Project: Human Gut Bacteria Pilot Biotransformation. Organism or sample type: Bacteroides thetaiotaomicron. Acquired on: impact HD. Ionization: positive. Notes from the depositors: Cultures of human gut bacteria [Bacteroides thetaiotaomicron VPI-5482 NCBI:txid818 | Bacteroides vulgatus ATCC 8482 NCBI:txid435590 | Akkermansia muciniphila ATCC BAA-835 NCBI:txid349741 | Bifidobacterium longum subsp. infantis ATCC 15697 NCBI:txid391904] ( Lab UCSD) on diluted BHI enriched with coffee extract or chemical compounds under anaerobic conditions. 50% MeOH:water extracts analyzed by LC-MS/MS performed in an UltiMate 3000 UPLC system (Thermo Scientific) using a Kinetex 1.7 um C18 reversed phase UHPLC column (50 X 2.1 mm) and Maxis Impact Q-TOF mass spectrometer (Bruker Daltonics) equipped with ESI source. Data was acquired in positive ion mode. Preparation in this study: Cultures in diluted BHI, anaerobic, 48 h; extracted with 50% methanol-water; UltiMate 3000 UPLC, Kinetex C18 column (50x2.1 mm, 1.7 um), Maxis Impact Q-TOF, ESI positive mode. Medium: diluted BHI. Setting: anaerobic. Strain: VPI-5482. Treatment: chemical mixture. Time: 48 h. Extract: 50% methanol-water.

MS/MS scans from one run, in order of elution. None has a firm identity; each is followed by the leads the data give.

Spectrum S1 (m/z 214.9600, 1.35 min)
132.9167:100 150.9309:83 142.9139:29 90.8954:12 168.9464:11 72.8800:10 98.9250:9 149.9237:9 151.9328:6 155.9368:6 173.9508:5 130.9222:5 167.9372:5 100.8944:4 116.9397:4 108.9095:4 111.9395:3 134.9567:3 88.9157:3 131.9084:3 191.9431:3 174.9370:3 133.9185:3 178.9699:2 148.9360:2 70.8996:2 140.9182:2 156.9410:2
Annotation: Reads as inorganic or metal-containing ion. Estimated probability 0.80.

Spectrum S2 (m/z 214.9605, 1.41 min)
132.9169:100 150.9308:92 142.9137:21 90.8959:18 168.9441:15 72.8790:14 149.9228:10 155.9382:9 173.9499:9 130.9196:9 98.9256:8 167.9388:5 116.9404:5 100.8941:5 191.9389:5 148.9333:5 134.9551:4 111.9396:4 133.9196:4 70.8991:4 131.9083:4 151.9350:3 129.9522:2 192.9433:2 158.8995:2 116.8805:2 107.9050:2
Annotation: Reads as inorganic or metal-containing ion. Estimated probability 0.80.

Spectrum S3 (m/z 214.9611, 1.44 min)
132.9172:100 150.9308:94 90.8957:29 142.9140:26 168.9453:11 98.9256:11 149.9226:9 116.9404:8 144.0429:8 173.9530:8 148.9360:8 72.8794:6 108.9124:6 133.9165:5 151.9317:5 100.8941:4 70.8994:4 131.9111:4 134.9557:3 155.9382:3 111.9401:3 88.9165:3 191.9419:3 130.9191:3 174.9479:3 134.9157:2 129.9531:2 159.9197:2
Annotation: Reads as inorganic or metal-containing ion. Estimated probability 0.80.

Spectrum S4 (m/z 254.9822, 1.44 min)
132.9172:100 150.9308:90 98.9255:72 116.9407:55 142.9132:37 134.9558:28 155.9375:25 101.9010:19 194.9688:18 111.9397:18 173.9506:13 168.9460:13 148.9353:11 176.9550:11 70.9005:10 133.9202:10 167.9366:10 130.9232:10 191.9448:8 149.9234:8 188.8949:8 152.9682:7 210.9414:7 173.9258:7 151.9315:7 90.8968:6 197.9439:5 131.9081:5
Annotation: Reads as inorganic or metal-containing ion. Estimated probability 0.80.

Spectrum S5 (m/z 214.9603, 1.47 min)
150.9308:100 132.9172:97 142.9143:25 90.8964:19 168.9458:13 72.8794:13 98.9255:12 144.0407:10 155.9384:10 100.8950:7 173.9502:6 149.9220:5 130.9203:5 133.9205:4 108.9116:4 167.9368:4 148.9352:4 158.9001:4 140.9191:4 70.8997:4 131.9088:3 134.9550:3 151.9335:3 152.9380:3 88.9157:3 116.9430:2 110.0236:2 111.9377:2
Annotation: Reads as inorganic or metal-containing ion. Estimated probability 0.80.

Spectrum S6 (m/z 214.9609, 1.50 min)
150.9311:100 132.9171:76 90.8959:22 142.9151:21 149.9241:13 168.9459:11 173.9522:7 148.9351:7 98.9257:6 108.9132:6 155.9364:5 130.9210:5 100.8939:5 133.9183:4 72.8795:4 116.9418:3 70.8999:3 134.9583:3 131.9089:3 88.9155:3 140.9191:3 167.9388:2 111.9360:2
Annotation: Reads as inorganic or metal-containing ion. Estimated probability 0.80.

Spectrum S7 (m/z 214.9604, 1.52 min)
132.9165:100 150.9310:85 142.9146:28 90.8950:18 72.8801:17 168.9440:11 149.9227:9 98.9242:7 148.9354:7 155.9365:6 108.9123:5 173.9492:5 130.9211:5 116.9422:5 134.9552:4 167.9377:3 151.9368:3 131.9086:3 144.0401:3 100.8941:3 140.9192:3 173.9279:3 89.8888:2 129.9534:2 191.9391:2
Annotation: Reads as inorganic or metal-containing ion. Estimated probability 0.80.

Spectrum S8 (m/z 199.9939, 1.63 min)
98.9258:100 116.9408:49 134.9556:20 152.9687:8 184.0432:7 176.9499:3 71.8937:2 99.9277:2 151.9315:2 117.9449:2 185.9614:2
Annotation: Reads as inorganic or metal-containing ion. Estimated probability 0.80.

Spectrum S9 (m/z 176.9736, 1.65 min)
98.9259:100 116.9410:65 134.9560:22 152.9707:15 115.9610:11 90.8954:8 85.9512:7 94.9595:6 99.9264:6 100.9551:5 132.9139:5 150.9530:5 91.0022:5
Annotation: Reads as inorganic or metal-containing ion. Estimated probability 0.80.

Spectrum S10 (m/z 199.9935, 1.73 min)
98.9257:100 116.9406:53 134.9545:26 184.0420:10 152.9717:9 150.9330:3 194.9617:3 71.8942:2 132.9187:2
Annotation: Reads as inorganic or metal-containing ion. A better scan would help confirm this. Estimated probability 0.75.

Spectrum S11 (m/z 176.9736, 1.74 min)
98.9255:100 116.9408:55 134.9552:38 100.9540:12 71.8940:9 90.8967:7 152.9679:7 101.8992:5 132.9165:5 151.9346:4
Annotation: Reads as inorganic or metal-containing ion. Estimated probability 0.80.

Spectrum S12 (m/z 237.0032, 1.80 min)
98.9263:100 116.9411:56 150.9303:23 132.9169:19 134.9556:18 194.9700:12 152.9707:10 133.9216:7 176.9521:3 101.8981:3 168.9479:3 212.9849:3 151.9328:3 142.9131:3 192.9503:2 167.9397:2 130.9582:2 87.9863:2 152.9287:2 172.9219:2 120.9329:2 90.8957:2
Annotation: Reads as inorganic or metal-containing ion. Estimated probability 0.80.

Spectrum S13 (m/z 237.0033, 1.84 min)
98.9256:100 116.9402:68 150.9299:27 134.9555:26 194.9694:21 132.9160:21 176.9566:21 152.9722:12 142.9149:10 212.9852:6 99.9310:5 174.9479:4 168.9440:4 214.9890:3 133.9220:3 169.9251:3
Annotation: Reads as inorganic or metal-containing ion. Estimated probability 0.80.

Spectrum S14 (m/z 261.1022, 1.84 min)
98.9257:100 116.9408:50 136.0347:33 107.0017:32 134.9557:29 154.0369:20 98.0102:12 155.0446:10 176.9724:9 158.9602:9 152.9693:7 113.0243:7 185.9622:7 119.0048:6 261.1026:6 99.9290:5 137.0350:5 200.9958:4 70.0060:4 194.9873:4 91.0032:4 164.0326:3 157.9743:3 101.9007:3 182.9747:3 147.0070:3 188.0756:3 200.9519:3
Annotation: Formula: undetermined. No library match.

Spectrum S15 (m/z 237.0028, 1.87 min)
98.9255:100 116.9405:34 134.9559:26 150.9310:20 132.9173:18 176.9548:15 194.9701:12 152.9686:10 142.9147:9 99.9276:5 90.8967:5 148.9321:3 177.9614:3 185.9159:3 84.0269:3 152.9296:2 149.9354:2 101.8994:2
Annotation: Reads as inorganic or metal-containing ion. Estimated probability 0.80.
